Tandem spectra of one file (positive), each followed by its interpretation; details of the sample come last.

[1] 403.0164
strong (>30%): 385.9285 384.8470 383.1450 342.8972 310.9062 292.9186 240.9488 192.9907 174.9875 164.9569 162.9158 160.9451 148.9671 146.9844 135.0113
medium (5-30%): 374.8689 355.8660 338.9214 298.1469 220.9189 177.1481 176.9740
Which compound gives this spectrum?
Likely inorganic or metal-containing ion. Retention time: 1.5 min.

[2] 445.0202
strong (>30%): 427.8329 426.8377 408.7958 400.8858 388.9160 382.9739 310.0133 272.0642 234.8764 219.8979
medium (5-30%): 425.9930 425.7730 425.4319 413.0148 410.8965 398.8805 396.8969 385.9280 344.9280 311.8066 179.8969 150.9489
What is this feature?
Likely inorganic or metal-containing ion. Retention time: 2.6 min.

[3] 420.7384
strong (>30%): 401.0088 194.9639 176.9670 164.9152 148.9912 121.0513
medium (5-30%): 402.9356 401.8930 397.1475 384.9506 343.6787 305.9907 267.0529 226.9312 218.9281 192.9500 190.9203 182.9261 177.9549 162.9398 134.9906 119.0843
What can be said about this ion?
Likely inorganic or metal-containing ion. Retention time: 2.8 min.

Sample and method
Sample origin: Fungi
Acquired on: amaZon X
Preparation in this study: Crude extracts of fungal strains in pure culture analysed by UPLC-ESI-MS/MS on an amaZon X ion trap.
Material: crude extract of pure fungal culture
Method: UPLC-ESI-MS/MS, amaZon X
Setting: root endosphere isolate
Data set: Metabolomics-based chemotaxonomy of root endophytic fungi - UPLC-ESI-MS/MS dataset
